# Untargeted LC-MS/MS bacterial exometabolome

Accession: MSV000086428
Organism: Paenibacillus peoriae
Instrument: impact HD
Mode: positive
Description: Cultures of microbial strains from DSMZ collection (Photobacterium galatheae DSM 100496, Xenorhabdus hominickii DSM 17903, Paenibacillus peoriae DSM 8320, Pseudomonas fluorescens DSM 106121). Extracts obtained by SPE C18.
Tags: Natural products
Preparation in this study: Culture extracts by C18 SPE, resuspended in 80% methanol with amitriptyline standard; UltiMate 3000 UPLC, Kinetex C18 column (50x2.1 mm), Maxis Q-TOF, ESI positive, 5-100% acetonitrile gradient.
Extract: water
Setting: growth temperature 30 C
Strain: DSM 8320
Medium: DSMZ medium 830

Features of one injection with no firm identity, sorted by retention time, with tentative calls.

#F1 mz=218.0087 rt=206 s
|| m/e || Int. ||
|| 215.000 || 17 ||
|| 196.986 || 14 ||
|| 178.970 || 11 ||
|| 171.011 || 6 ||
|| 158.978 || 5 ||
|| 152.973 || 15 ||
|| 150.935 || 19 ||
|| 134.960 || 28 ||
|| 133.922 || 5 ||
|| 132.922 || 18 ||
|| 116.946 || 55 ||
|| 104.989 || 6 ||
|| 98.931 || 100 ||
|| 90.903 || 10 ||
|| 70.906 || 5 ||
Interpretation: Likely inorganic or metal-containing ion. Confidence 0.80.

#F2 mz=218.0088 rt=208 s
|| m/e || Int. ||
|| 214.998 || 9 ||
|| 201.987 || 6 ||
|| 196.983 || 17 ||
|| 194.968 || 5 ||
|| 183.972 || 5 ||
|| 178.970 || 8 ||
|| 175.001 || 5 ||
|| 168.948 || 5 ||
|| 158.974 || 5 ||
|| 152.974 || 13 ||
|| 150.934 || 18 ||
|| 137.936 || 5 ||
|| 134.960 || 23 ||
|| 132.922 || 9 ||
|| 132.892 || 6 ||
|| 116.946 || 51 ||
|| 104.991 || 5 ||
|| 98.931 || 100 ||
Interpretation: Likely inorganic or metal-containing ion. Confidence 0.80.

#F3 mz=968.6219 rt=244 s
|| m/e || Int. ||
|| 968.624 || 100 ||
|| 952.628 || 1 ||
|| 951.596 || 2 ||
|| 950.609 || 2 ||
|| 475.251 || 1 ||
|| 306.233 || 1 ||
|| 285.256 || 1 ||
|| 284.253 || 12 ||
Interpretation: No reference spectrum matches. No confident formula. Mass differences fit NH3 to 951.596, H2O to 950.609.
